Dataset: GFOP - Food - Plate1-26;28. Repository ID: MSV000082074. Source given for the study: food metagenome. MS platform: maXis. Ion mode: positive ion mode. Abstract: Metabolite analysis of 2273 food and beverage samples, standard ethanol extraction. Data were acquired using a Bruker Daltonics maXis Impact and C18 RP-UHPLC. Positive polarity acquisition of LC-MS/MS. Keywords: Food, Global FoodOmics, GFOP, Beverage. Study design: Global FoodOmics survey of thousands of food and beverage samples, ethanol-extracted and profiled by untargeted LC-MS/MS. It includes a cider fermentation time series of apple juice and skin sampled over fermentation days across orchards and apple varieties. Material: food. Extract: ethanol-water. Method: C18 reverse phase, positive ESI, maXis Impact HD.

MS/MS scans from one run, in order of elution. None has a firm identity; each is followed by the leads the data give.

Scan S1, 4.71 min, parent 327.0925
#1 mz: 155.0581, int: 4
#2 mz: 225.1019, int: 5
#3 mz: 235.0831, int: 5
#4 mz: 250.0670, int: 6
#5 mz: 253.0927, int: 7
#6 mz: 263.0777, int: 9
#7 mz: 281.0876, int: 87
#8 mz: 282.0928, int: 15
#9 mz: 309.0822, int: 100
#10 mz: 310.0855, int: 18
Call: Best ion formula, uncertain: C17H15N2O5+. A better scan would help confirm this.

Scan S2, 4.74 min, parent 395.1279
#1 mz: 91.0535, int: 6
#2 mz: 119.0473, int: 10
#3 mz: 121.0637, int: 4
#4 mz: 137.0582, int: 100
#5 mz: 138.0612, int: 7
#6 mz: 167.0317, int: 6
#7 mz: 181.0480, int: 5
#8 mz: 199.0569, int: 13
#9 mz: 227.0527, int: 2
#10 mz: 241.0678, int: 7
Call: Ranked ion formulas (unconfirmed): C17H24NaO9+, score 0.26.

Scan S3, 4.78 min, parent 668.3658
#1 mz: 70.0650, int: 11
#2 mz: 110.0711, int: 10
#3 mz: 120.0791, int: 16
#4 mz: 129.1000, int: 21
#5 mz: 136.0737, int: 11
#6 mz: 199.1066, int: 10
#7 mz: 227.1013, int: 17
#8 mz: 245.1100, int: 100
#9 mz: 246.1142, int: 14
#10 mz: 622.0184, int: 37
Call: By mass alone: 70.0650 C4H8N+.

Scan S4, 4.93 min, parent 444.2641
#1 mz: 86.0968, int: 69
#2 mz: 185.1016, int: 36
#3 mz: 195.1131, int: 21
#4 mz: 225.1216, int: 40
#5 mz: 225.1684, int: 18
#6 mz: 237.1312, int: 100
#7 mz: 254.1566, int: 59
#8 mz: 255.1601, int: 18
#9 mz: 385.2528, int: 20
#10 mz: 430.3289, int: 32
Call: By mass alone: 86.0968 C5H12N+. Possible markers: 86.0968 (leucine or isoleucine immonium).

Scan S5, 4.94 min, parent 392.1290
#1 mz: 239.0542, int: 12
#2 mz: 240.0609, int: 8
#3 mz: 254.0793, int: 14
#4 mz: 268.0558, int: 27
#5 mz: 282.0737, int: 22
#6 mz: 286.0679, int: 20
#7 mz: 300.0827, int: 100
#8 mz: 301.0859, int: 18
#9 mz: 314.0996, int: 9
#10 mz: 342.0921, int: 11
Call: Ranked ion formulas (unconfirmed): C14H22N3O10+, score 0.47.

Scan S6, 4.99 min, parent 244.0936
#1 mz: 91.0541, int: 17 [C7H7+ (C7H7NO3 lost)]
#2 mz: 103.0537, int: 36 [C8H7+ (C6H7NO3 lost)]
#3 mz: 105.0690, int: 46 [C8H9+ (C6H5NO3 lost)]
#4 mz: 107.0480, int: 14 [C7H7O+ (C7H7NO2 lost)]
#5 mz: 131.0485, int: 19 [C9H7O+ (C5H7NO2 lost)]
#6 mz: 153.0685, int: 19 [C12H9+ (C2H5NO3 lost)]
#7 mz: 168.0794, int: 36 [C12H10N+ (C2H4O3 lost)]
#8 mz: 170.0943, int: 100
#9 mz: 198.0889, int: 33 [C13H12NO+ (CH2O2 lost)]
#10 mz: 228.2288, int: 22
Call: Ion C14H14NO3+, likely [M+H]+ of C14H13NO3; structure open. (p = 0.96).
Chance of each structure for C14H13NO3 [M+H]+: 0.49 2-(2-formylpyrrol-1-yl)-3-phenylpropanoic acid, O=Cc1cccn1C(Cc1ccccc1)C(=O)O; 0.51 not listed

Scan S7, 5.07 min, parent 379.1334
#1 mz: 103.0528, int: 6 [C8H7+]
#2 mz: 121.0635, int: 100 [C8H9O+]
#3 mz: 122.0674, int: 11
#4 mz: 181.0478, int: 5 [C9H9O4+ (C10H14O4 lost)]
#5 mz: 199.0577, int: 13 [C9H11O5+ (C10H12O3 lost)]
#6 mz: 241.0673, int: 4
#7 mz: 263.0780, int: 55 [C10H15O8+ (C9H8 lost)]
#8 mz: 264.0811, int: 7
#9 mz: 281.0887, int: 13
#10 mz: 309.0844, int: 9
Call: Ion C19H23O8+, likely [M+H]+ of C19H22O8; structure open. (p = 0.76)

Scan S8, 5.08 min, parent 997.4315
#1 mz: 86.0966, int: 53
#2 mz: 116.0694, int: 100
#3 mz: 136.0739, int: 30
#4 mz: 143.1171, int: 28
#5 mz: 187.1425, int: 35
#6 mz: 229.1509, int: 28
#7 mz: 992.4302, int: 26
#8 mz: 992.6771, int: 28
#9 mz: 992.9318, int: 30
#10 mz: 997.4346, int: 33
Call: By mass alone: 116.0694 C5H10NO2+, 86.0966 C5H12N+. Possible markers: 86.0966 (leucine or isoleucine immonium).

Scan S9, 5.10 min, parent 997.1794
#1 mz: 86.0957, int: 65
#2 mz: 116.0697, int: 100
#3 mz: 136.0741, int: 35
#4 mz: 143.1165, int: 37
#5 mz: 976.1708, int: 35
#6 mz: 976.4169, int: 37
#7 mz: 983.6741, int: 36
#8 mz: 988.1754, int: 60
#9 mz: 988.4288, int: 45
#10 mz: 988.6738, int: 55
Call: By mass alone: 116.0697 C5H10NO2+, 86.0957 C5H12N+. Possible markers: 86.0957 (leucine or isoleucine immonium).

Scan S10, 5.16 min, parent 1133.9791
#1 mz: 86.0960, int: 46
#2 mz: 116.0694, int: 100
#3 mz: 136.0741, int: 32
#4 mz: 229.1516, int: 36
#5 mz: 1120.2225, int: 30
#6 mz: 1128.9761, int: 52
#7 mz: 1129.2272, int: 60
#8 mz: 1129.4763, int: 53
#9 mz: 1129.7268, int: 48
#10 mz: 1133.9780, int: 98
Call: By mass alone: 116.0694 C5H10NO2+, 86.0960 C5H12N+. Possible markers: 86.0960 (leucine or isoleucine immonium).

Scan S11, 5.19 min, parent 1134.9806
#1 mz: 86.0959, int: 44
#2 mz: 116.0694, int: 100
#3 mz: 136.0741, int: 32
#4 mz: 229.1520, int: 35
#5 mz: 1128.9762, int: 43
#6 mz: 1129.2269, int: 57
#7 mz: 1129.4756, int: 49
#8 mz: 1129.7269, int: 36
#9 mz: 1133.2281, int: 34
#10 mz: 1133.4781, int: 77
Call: By mass alone: 116.0694 C5H10NO2+, 86.0959 C5H12N+. Possible markers: 86.0959 (leucine or isoleucine immonium).

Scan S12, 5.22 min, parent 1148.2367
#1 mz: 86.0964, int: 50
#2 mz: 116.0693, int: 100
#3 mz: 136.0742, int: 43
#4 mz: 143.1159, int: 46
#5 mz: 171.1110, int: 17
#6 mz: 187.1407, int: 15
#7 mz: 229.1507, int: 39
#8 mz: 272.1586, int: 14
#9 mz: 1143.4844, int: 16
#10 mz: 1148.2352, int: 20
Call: By mass alone: 116.0693 C5H10NO2+, 86.0964 C5H12N+. Possible markers: 86.0964 (leucine or isoleucine immonium).

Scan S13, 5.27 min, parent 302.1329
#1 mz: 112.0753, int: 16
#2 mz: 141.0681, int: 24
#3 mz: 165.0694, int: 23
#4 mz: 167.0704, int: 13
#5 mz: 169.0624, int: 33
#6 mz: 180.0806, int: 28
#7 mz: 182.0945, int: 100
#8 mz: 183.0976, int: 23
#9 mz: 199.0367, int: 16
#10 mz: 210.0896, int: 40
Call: Ranked ion formulas (unconfirmed): C12H20N3O6+, score 0.10.

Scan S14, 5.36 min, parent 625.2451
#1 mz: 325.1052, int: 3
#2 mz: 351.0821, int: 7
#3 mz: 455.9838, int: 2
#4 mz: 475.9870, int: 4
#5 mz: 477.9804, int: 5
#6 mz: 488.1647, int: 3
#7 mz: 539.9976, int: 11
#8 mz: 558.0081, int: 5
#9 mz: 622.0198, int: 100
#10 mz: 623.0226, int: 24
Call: Best ion formula, uncertain: C36H37N2O8+. A better scan would help confirm this. Much of the strong signal is not assigned to this ion.

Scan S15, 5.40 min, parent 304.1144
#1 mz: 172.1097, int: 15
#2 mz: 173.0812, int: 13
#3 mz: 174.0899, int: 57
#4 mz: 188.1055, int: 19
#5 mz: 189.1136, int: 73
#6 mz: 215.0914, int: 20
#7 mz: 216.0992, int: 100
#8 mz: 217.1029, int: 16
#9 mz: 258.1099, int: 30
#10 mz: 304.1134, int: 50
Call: Losses from the precursor: CH2O2 to 258.1099. Ranked ion formulas (unconfirmed): C11H18N3O7+, score 0.18.

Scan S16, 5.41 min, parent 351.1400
#1 mz: 91.0540, int: 5 [C7H7+]
#2 mz: 119.0482, int: 12 [C8H7O+]
#3 mz: 123.0432, int: 4 [C7H7O2+]
#4 mz: 137.0586, int: 100 [C8H9O2+]
#5 mz: 138.0629, int: 5
#6 mz: 141.0528, int: 4
#7 mz: 155.0695, int: 18 [C8H11O3+ (C10H12O4 lost)]
#8 mz: 165.0528, int: 3
#9 mz: 183.0620, int: 4
#10 mz: 197.0779, int: 7
Call: Ion C18H23O7+, likely [M+H]+ of C18H22O7; structure open. Likely class: Phenols. (p = 0.87)

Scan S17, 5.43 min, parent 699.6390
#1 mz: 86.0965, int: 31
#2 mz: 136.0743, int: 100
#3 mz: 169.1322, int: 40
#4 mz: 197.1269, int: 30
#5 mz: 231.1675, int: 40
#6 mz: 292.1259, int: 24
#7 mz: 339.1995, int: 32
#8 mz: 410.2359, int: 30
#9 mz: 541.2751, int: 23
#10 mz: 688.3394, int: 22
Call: By mass alone: 86.0965 C5H12N+. Possible markers: 86.0965 (leucine or isoleucine immonium).

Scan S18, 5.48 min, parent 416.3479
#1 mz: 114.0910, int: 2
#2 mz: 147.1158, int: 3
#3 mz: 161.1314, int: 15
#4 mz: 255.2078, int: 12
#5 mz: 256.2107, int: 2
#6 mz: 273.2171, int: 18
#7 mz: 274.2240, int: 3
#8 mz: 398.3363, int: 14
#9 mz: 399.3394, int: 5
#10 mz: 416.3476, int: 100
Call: Ion formula C27H46NO2+; adduct and structure open.

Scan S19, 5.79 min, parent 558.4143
#1 mz: 104.1055, int: 12
#2 mz: 117.0908, int: 100 [C6H13O2+]
#3 mz: 137.0578, int: 11 [C8H9O2+]
#4 mz: 175.1324, int: 52 [C9H19O3+]
#5 mz: 233.1724, int: 38 [C12H25O4+]
#6 mz: 263.0566, int: 17
#7 mz: 353.0951, int: 12
#8 mz: 489.3548, int: 16
#9 mz: 541.3947, int: 11 [C27H57O10+ (NH3 lost)]
#10 mz: 555.3177, int: 12
Call: Tentatively PPG (9), CC(O)COC(C)COC(C)COC(C)COC(C)COC(C)COC(C)COC(C)COC(C)CO (C27H56O10, [M+NH4]+). Likely class: Organooxygen compounds. A better scan would help confirm this. (p = 0.62).
Chance of each structure for C27H56O10 [M+NH4]+: 0.62 PPG (9), CC(O)COC(C)COC(C)COC(C)COC(C)COC(C)COC(C)COC(C)COC(C)CO; 0.38 not listed

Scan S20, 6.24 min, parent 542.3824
#1 mz: 101.0597, int: 100 [C5H9O2+]
#2 mz: 102.0618, int: 5
#3 mz: 117.0910, int: 7 [C6H13O2+]
#4 mz: 123.1173, int: 6 [C9H15+]
#5 mz: 153.0857, int: 5
#6 mz: 159.0988, int: 5
#7 mz: 184.0720, int: 11
#8 mz: 539.3536, int: 5
Call: Ion C26H56NO10+, likely [M+NH4]+ of C26H52O10; structure open. Likely class: Carboxylic acids and derivatives. (p = 0.81).
Chance of each structure for C26H52O10 [M+NH4]+: 0.15 CC(=O)OCC(C)OCC(C)OCC(C)OCC(C)OCC(C)OCC(C)OCC(C)OCC(C)O (in silico); 0.09 CC(=O)OCCCOCCCOCCCOCCCOCCCOCCCOCCCOCCCO; 0.03 CC(=O)OC(C)COC(C)COC(C)COC(C)COC(C)COC(C)COC(C)COC(C)CO (in silico); 0.73 not listed

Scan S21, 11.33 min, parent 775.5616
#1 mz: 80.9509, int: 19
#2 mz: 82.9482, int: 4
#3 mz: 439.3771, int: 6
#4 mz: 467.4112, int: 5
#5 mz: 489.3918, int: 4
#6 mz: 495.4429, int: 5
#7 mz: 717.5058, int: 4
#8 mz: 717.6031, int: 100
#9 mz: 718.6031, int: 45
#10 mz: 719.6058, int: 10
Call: Best ion formula, uncertain: C44H80NaO9+. Another ion of the same compound would help confirm this. Much of the strong signal is not assigned to this ion.

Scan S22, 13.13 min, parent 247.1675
#1 mz: 83.0606, int: 3
#2 mz: 107.0594, int: 4 [C6H7N2+ (C6H12N4 lost)]
#3 mz: 124.0880, int: 100 [C6H10N3+ (C6H9N3 lost)]
#4 mz: 125.0922, int: 7
#5 mz: 148.0861, int: 24 [C8H10N3+ (C4H9N3 lost)]
#6 mz: 165.1156, int: 11
Call: Best ion formula, uncertain: C12H19N6+. (p = 0.74)
